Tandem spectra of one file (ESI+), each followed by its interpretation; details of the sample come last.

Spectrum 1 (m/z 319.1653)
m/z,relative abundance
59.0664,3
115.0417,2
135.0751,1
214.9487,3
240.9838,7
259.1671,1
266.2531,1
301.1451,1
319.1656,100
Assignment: Ion formula C20H24NaO2+; adduct and structure open. Another ion of the same compound would help confirm this. Elutes at 1.3 min.

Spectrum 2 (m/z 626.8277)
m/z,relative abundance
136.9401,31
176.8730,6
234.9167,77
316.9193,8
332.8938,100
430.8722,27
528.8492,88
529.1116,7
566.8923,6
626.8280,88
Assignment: Reads as inorganic or metal-containing ion. Estimated probability 0.80. Elutes at 0.4 min.

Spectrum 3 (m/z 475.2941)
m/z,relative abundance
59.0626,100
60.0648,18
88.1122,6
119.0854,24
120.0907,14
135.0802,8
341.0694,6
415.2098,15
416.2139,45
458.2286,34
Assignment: By mass alone: 119.0854 C9H11+, 88.1122 C5H14N+. Formula: undetermined. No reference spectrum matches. Elutes at 0.8 min.

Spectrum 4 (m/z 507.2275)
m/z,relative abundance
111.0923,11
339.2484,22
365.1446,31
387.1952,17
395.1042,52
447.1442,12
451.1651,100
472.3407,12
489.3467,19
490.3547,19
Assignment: Neutral losses: C4H8 to 451.1651. By mass alone: 111.0923 C6H11N2+. Formula: undetermined. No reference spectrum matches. Elutes at 1.0 min.

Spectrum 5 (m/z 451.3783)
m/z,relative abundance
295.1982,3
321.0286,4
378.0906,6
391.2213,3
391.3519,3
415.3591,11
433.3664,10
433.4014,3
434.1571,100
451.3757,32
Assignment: Tentative composition C28H51O4+. This scan alone may not settle the call. Some main peaks are unassigned, so the spectrum may be mixed. Elutes at 2.2 min.

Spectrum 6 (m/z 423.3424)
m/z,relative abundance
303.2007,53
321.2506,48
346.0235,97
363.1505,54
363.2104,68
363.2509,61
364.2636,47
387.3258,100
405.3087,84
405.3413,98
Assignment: Formula: undetermined. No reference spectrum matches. Elutes at 1.4 min.

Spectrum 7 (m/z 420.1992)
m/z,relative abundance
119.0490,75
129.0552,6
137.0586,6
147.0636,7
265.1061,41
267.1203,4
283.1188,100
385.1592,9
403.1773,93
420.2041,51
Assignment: Candidate ion formulas, none certain: C22H30NO7+ 0.13. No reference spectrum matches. Elutes at 0.6 min.

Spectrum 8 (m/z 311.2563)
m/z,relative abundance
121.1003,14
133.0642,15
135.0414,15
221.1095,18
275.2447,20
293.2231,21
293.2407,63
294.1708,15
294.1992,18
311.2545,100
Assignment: Formula: undetermined. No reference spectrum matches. Elutes at 1.1 min.

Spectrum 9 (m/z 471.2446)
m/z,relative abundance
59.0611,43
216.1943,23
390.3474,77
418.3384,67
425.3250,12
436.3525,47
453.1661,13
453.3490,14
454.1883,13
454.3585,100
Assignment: By mass alone: 59.0611 C2H7N2+. Formula: undetermined. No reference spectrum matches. Elutes at 1.0 min.

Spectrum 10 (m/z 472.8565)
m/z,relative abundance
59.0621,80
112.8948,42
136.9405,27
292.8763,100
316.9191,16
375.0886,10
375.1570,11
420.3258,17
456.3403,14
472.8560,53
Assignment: Reads as inorganic or metal-containing ion. This scan alone may not settle the call. Estimated probability 0.68. Elutes at 0.5 min.

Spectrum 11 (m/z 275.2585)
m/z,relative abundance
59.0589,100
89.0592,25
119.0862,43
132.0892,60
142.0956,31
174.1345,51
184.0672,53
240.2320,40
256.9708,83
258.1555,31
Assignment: By mass alone: 89.0592 C4H9O2+. Possible markers: 89.0592 (polyethylene glycol unit). Formula: undetermined. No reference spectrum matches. Elutes at 1.9 min.

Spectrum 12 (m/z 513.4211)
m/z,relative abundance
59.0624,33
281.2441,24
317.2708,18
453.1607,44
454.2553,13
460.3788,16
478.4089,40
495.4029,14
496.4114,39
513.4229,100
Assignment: Formula: undetermined. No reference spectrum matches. Elutes at 1.3 min.

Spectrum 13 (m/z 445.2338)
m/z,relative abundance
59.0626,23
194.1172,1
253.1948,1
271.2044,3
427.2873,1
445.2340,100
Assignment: Ion formula C24H33N2O6+; adduct and structure open. Another ion of the same compound would help confirm this. Elutes at 0.6 min.

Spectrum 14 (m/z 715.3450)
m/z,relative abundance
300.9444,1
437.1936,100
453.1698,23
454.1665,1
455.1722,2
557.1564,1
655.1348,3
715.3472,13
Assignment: Formula: undetermined. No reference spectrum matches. Elutes at 0.6 min.

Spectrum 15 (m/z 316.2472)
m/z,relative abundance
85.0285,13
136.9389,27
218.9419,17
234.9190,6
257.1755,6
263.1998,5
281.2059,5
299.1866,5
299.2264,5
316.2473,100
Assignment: Peaks explained: 263.1998 C17H27O2+, 257.1755 C14H25O4+, 85.0285 C4H5O2+. Tentative composition C17H34NO4+. Elutes at 0.5 min.

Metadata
Species: Homo sapiens
Sample: neuropathy: Neuropathy; material: plasma; method: reversed-phase LC-MS QTOF positive mode; clinical group: Pre-diabetic
Dataset: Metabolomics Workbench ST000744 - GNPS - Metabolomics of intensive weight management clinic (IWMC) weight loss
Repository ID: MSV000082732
